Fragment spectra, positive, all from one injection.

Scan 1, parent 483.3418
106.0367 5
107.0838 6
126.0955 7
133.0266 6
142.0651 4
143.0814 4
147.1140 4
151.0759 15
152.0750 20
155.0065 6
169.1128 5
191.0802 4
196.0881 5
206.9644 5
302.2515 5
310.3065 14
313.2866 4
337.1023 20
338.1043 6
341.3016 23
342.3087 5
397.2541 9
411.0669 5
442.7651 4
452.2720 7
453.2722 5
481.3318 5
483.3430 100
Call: By mass alone: 107.0838 C8H11+. Eluted at 7.3 min.

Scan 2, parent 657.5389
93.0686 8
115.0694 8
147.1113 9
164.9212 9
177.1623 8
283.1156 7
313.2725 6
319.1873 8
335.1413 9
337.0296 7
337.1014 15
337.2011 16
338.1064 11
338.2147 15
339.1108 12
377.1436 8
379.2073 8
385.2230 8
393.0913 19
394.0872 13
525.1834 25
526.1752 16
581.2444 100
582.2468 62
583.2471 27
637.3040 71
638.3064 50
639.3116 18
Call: Tentative composition C37H73N2O7+. This ion alone may not settle the call. Some main peaks are unassigned, so the spectrum may be mixed. Eluted at 8.5 min.

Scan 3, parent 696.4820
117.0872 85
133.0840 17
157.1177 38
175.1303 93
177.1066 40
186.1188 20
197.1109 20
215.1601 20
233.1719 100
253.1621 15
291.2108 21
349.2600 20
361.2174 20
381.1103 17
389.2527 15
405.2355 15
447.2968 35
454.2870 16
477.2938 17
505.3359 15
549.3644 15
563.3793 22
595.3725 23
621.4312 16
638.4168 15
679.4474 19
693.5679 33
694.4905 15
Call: Neutral losses: NH3 to 679.4474. Eluted at 10.2 min.

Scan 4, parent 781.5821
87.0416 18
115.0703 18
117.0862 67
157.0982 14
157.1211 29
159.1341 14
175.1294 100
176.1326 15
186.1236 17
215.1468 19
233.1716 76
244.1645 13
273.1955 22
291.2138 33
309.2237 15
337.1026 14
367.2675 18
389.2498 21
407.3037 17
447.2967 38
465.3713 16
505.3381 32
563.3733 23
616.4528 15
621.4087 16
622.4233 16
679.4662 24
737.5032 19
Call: By mass alone: 157.1211 C9H17O2+. Eluted at 9.6 min.

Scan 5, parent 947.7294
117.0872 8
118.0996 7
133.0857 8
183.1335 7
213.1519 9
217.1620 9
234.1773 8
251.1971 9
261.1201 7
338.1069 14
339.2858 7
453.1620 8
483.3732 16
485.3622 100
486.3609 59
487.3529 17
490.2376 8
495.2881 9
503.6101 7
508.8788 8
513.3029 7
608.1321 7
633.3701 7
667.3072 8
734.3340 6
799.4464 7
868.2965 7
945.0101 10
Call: Tentative composition C58H100NaO8+. This ion alone may not settle the call. Eluted at 8.6 min.

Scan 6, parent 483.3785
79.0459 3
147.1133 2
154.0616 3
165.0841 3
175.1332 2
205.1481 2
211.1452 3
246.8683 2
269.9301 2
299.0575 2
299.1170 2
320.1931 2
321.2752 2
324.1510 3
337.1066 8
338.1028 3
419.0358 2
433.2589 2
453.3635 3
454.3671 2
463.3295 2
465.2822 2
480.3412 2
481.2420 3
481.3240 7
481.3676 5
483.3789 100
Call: Tentative composition C30H52NaO3+. This scan alone may not settle the call. Eluted at 8.5 min.

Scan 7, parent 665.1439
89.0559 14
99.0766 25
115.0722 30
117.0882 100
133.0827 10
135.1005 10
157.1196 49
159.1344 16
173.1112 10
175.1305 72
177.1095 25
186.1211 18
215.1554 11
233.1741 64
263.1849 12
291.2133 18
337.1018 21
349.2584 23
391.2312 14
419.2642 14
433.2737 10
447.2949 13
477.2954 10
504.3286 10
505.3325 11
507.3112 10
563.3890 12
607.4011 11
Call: By mass alone: 135.1005 C6H15O3+. Eluted at 10.2 min.

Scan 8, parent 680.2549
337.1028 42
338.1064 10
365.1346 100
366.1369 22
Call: Candidate ion formulas, none certain: C32H42NO15+ (score 0.26, explains 95%). Eluted at 7.5 min.

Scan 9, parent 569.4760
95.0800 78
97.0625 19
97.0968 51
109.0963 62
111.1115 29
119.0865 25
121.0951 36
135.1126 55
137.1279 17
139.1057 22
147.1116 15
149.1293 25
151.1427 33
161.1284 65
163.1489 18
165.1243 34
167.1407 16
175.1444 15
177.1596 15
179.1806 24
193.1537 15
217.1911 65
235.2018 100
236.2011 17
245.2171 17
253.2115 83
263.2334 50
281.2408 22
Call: By mass alone: 121.0951 C4H13N2O2+. Eluted at 8.7 min.

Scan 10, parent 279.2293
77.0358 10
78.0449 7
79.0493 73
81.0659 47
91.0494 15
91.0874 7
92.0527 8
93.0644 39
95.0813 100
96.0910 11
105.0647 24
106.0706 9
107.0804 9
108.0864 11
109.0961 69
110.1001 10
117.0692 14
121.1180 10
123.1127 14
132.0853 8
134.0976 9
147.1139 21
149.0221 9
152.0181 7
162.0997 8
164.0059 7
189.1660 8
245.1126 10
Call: Not annotated. Eluted at 8.0 min.

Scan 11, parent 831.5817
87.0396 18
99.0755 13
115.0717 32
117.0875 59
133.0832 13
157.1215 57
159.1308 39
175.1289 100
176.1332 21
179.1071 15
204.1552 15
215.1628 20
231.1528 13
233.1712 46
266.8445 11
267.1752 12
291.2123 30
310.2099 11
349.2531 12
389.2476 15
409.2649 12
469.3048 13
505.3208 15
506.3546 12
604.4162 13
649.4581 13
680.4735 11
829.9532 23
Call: By mass alone: 157.1215 C9H17O2+. Eluted at 10.0 min.

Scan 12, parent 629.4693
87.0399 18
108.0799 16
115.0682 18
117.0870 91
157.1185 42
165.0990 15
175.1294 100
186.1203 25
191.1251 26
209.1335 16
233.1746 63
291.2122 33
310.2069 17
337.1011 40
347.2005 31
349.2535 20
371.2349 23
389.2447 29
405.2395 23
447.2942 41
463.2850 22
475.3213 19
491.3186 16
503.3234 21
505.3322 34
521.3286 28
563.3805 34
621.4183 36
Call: By mass alone: 108.0799 C7H10N+. Eluted at 10.1 min.

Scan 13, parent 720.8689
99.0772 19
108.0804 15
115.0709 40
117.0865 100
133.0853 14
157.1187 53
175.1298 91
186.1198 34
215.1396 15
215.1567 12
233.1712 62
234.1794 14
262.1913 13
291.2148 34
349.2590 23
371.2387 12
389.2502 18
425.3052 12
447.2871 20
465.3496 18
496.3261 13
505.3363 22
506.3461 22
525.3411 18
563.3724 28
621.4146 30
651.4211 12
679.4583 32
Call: By mass alone: 133.0853 C6H13O3+, 108.0804 C7H10N+. Eluted at 9.7 min.

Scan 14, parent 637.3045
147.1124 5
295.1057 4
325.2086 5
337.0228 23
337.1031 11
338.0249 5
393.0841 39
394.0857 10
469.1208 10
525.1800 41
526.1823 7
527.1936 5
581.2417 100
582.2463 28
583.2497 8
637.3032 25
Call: Tentative composition C33H51O8P2+. Eluted at 8.6 min.

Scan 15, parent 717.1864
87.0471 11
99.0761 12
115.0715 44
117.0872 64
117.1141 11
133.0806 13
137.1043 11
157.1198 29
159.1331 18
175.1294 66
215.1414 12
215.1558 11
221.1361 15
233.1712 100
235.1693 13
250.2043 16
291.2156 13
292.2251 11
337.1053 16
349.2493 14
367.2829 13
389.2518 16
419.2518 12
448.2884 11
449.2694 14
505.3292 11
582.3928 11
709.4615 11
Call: No confident match or formula. Eluted at 9.7 min.

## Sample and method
Species: Mus musculus
Instrument: maXis
Run details: material: feces; strain: C57BL/6NHsd
Dataset: Letrozole Treated Mice Fecal Metabolome
